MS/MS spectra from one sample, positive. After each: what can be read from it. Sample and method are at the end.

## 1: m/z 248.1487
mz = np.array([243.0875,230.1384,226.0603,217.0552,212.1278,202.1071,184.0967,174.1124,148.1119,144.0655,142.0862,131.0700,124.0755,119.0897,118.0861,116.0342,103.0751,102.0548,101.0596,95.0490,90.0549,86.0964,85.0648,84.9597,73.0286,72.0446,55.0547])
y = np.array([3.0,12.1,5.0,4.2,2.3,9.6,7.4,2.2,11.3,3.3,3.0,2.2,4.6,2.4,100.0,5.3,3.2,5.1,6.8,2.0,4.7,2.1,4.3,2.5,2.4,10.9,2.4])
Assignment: Likely CCOC(=O)CCNC(=O)C(O)C(C)(C)CO (C11H21NO5, [M+H]+). Estimated probability 0.74. It comes off at 145 s.
Assigned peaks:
- 72.0446: C3H6NO+
- 85.0648: C5H9O+
- 90.0549: C3H8NO2+
- 101.0596: C5H9O2+
- 102.0548: C4H8NO2+
- 116.0342: C4H6NO3+
- 118.0861: C5H12NO2+
- 124.0755: C7H10NO+
- 148.1119: C10H14N+
- 184.0967: C9H14NO3+
- 202.1071: C9H16NO4+
- 230.1384: C11H20NO4+
Candidates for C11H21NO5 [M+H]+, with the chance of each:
- CCOC(=O)CCNC(=O)C(O)C(C)(C)CO 0.74
- not listed 0.26

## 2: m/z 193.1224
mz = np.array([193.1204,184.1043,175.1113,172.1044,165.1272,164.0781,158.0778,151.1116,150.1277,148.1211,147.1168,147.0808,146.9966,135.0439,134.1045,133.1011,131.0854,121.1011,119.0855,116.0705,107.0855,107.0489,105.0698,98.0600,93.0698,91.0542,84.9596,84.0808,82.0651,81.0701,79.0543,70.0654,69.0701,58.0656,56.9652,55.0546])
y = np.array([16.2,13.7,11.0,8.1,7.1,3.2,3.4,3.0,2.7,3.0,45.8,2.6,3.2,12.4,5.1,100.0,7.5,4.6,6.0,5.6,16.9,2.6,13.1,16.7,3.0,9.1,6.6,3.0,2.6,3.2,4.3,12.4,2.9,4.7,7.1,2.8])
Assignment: Losses from the precursor: H2O to 175.1113, CH2O2 to 147.1168. Small ions: 165.1272 C11H17O+, 147.1168 C11H15+, 131.0854 C10H11+, 119.0855 C9H11+, 107.0855 C8H11+, 105.0698 C8H9+, 91.0542 C7H7+, 70.0654 C4H8N+. It comes off at 149 s.

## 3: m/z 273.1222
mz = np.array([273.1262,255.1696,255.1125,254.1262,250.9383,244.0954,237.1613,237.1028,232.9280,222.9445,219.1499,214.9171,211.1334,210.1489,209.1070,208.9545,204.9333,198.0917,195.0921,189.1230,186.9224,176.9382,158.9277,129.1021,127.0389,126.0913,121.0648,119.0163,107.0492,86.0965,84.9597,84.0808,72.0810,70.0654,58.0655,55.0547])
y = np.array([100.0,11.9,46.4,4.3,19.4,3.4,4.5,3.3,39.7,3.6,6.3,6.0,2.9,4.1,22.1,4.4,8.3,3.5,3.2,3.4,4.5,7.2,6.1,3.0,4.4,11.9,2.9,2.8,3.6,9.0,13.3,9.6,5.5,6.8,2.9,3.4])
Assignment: Losses from the precursor: H2O to 255.1125, CH2O2 + H2O to 209.1070. Small ions: 129.1021 C6H13N2O+, 127.0389 C6H7O3+, 126.0913 C7H12NO+, 121.0648 C8H9O+, 107.0492 C7H7O+, 86.0965 C5H12N+, 84.0808 C5H10N+, 72.0810 C4H10N+, 70.0654 C4H8N+, 58.0655 C3H8N+, 55.0547 C4H7+. Often a marker: 86.0965 (leucine or isoleucine immonium), 84.0808 (lysine or pipecolate immonium); isomers are possible. It comes off at 149 s.

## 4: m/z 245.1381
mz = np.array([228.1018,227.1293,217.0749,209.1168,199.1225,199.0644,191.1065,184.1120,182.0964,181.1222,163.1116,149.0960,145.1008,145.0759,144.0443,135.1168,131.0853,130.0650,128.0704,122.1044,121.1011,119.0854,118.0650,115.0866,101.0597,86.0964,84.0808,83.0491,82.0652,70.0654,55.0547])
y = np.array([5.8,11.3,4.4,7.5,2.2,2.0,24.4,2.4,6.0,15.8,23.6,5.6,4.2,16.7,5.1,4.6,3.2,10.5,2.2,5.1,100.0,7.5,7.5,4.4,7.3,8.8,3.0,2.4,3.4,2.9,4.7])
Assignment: Losses from the precursor: 3 H2O to 191.1065, CH2O2 + H2O to 181.1222. Formula candidates: C12H21O5+ 0.78. If right, neutral C12H20O5, [M+H]+. Under C12H21O5+: fragments: 209.1168 C12H17O3+, 191.1065 C12H15O2+, 181.1222 C11H17O2+, 163.1116 C11H15O+, 149.0960 C10H13O+, 145.1008 C11H13+, 135.1168 C10H15+, 121.1011 C9H13+, 119.0854 C9H11+, 101.0597 C5H9O2+, 55.0547 C4H7+. It comes off at 156 s.

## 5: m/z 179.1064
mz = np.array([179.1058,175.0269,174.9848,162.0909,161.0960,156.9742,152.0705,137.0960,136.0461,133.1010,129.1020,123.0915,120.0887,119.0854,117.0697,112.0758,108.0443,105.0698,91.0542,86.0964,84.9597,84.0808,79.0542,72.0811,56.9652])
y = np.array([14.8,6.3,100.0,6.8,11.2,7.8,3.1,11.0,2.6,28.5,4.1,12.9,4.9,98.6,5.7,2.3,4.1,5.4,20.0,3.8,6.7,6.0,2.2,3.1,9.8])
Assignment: C11H15O2+; most likely C11H14O2 as [M+H]+. No structure assigned. Estimated probability 0.79. It comes off at 157 s.
Assigned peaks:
- 91.0542: C7H7+
- 105.0698: C8H9+
- 117.0697: C9H9+
- 119.0854: C9H11+
- 137.0960: C9H13O+
- 161.0960: C11H13O+
- 179.1058: C11H15O2+ (precursor)

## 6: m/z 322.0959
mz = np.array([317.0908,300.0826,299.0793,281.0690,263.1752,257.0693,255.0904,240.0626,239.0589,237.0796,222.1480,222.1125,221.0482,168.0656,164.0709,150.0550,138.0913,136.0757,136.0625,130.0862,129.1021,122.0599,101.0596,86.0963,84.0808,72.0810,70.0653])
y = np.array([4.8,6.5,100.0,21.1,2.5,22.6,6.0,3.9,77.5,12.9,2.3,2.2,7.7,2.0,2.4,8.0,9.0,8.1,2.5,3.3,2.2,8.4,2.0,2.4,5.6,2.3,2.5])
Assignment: Small ions: 138.0913 C8H12NO+, 136.0757 C8H10NO+, 122.0599 C7H8NO+, 84.0808 C5H10N+. It comes off at 158 s.

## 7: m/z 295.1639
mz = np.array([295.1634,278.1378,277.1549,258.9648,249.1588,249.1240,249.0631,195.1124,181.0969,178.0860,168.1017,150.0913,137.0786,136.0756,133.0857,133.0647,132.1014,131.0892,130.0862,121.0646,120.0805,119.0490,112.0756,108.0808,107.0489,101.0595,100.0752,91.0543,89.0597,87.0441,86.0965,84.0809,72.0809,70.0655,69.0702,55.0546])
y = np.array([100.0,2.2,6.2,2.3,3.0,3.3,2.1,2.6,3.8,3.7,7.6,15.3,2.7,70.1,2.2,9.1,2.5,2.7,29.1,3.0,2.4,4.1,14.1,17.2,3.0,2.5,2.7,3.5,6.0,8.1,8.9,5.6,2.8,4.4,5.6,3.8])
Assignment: [M+H]+ of C15H22N2O4; a weak lead is H-Tyr-Leu-OH, CC(C)CC(NC(=O)C(N)Cc1ccc(O)cc1)C(=O)O or something close to it. Likely class: Carboxylic acids and derivatives. Estimated probability 0.58. It comes off at 159 s.
Assigned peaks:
- 55.0546: C4H7+
- 69.0702: C5H9+
- 70.0655: C4H8N+
- 84.0809: C5H10N+
- 86.0965: C5H12N+
- 87.0441: C4H7O2+
- 91.0543: C7H7+
- 107.0489: C7H7O+
- 108.0808: C7H10N+
- 112.0756: C6H10NO+
- 119.0490: C8H7O+
- 121.0646: C8H9O+
- 130.0862: C6H12NO2+
- 133.0647: C9H9O+
- 136.0756: C8H10NO+
- 150.0913: C9H12NO+
- 168.1017: C9H14NO2+
- 178.0860: C10H12NO2+
- 181.0969: C9H13N2O2+
- 249.1240: C13H17N2O3+
- 249.1588: C14H21N2O2+
- 277.1549: C15H21N2O3+
- 295.1634: C15H23N2O4+ (precursor)

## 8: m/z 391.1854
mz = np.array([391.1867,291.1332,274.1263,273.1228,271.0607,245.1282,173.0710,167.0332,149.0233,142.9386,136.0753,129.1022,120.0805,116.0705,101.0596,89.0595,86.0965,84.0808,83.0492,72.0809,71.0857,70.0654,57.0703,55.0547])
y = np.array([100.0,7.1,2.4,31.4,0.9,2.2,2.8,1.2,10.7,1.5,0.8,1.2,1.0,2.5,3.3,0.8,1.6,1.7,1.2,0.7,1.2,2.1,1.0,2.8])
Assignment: Formula candidates: C20H27N2O6+ 0.55. Under C20H27N2O6+: fragments: 291.1332 C15H19N2O4+, 273.1228 C15H17N2O3+, 245.1282 C14H17N2O2+, 173.0710 C10H9N2O+, 149.0233 C8H5O3+, 116.0705 C5H10NO2+, 101.0596 C5H9O2+, 86.0965 C5H12N+, 84.0808 C5H10N+, 70.0654 C4H8N+, 55.0547 C4H7+. It comes off at 160 s.

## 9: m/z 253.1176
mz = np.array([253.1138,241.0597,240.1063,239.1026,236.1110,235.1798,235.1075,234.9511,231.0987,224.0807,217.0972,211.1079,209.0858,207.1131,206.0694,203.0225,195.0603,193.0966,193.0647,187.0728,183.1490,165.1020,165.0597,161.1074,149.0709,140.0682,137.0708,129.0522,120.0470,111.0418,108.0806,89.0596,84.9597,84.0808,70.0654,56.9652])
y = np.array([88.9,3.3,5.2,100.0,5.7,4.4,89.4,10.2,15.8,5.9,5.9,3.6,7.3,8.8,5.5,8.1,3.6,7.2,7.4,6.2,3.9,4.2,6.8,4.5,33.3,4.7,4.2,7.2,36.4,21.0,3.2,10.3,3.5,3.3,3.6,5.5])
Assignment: Losses from the precursor: H2O to 235.1075. Small ions: 89.0596 C4H9O2+. It comes off at 161 s.

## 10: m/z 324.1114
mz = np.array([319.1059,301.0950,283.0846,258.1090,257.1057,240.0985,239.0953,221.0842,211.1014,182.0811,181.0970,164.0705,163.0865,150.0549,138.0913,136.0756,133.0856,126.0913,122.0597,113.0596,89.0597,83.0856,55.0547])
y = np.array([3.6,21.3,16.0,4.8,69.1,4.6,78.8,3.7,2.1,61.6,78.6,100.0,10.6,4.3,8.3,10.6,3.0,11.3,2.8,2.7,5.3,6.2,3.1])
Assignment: C15H19ClN3O3+; most likely C15H18ClN3O3 as [M+H]+. No structure assigned. This scan alone may not settle the call. Estimated probability 0.74. It comes off at 163 s.
Assigned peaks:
- 83.0856: C6H11+
- 126.0913: C7H12NO+
- 136.0756: C8H10NO+
- 138.0913: C8H12NO+
- 150.0549: C8H8NO2+
- 163.0865: C9H11N2O+
- 164.0705: C9H10NO2+
- 181.0970: C9H13N2O2+
- 182.0811: C9H12NO3+
- 239.0953: C12H16ClN2O+
- 257.1057: C12H18ClN2O2+
- 283.0846: C13H16ClN2O3+

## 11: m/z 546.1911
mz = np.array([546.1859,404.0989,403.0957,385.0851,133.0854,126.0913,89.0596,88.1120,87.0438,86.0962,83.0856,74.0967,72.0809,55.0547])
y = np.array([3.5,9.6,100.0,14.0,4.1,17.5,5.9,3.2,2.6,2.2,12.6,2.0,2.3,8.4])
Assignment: Small ions: 126.0913 C7H12NO+, 89.0596 C4H9O2+, 83.0856 C6H11+, 55.0547 C4H7+. Formula candidates: C34H28NO6+ 0.47. It comes off at 164 s.

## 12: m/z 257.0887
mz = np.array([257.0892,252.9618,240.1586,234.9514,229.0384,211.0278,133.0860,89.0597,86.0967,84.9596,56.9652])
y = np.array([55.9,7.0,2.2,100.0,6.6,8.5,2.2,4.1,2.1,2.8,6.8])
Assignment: Ion formula probably C12H14N2NaO3+. Another ion of the same compound would help confirm this. Some main peaks are unassigned, so the spectrum may be mixed. It comes off at 169 s.

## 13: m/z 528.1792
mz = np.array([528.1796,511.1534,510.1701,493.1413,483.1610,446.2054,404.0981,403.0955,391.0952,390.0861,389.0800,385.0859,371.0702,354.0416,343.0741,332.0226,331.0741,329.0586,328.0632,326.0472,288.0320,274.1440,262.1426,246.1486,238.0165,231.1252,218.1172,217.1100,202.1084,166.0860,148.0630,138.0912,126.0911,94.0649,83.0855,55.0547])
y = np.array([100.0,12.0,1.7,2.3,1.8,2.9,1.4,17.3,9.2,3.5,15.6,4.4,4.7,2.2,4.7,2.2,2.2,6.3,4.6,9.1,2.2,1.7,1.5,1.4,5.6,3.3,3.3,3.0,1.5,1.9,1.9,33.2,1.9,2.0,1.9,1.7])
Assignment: Losses from the precursor: NH3 to 511.1534. Formula candidates: C26H30N3O7S+ 0.71. If right, neutral C26H29N3O7S, [M+H]+. Under C26H30N3O7S+: main product ions: 511.1534 C26H27N2O7S+, 510.1701 C26H28N3O6S+, 493.1413 C26H25N2O6S+, 446.2054 C26H28N3O4+, 403.0955 C19H19N2O6S+, 391.0952 C18H19N2O6S+, 389.0800 C18H17N2O6S+, 385.0859 C19H17N2O5S+, 371.0702 C18H15N2O5S+, 354.0416 C18H12NO5S+, 343.0741 C17H15N2O4S+, 332.0226 C15H10NO6S+, 329.0586 C16H13N2O4S+, 328.0632 C17H14NO4S+, 326.0472 C17H12NO4S+, 288.0320 C14H10NO4S+, 274.1440 C16H20NO3+, 262.1426 C15H20NO3+, 246.1486 C15H20NO2+, 238.0165 C10H8NO4S+, 218.1172 C13H16NO2+, 166.0860 C9H12NO2+, 138.0912 C8H12NO+, 126.0911 C7H12NO+, 94.0649 C6H8N+, 83.0855 C6H11+, 55.0547 C4H7+. It comes off at 172 s.

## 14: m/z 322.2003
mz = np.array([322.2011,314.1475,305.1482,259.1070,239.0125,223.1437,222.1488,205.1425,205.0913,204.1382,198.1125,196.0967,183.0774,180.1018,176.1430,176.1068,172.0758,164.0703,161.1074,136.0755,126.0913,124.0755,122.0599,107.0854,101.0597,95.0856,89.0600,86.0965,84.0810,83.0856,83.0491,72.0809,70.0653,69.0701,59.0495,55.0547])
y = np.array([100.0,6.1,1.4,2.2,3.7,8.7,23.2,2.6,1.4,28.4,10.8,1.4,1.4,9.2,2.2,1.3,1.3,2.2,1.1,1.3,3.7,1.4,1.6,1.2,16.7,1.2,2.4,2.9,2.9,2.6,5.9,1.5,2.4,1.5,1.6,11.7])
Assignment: C18H28NO4+; most likely C18H27NO4 as [M+H]+. No structure assigned. Estimated probability 0.80. It comes off at 173 s.
Assigned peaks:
- 55.0547: C4H7+
- 59.0495: C3H7O+
- 69.0701: C5H9+
- 70.0653: C4H8N+
- 72.0809: C4H10N+
- 83.0491: C5H7O+
- 83.0856: C6H11+
- 84.0810: C5H10N+
- 86.0965: C5H12N+
- 95.0856: C7H11+
- 101.0597: C5H9O2+
- 107.0854: C8H11+
- 122.0599: C7H8NO+
- 124.0755: C7H10NO+
- 126.0913: C7H12NO+
- 136.0755: C8H10NO+
- 164.0703: C9H10NO2+
- 172.0758: C11H10NO+
- 176.1068: C11H14NO+
- 176.1430: C12H18N+
- 180.1018: C10H14NO2+
- 196.0967: C10H14NO3+
- 198.1125: C10H16NO3+
- 204.1382: C13H18NO+
- 222.1488: C13H20NO2+
- 322.2011: C18H28NO4+ (precursor)

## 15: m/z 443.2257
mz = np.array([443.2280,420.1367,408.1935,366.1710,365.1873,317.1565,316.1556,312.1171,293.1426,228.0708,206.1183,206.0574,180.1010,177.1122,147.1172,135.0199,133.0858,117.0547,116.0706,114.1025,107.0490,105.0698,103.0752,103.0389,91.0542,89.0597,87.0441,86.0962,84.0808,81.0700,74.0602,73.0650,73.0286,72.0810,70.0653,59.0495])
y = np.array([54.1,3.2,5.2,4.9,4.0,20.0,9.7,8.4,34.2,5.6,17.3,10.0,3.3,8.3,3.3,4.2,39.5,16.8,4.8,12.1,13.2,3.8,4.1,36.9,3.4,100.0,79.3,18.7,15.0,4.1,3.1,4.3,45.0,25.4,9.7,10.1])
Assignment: Small ions: 117.0547 C5H9O3+, 114.1025 C5H12N3+, 107.0490 C7H7O+, 103.0389 C4H7O3+, 89.0597 C4H9O2+, 87.0441 C4H7O2+, 86.0962 C5H12N+, 84.0808 C5H10N+, 73.0286 C3H5O2+, 72.0810 C4H10N+, 70.0653 C4H8N+, 59.0495 C3H7O+. Often a marker: 89.0597 (polyethylene glycol unit), 86.0962 (leucine or isoleucine immonium); isomers are possible. It comes off at 175 s.

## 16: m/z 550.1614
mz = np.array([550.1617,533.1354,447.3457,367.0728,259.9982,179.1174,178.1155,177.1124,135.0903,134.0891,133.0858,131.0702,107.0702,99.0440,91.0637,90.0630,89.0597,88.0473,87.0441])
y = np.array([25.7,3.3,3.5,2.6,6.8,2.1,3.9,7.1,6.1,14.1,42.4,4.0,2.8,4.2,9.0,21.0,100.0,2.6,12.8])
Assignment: Small ions: 89.0597 C4H9O2+, 87.0441 C4H7O2+. Often a marker: 89.0597 (polyethylene glycol unit); isomers are possible. It comes off at 177 s.

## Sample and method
Species: Homo sapiens
Acquired on: Q Exactive
Study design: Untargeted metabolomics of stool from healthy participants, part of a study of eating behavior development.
Material: stool
Clinical group: healthy
Method: C18 RP-UHPLC, Q Exactive, positive mode
Extract: ethanol-water (9:1)
Study: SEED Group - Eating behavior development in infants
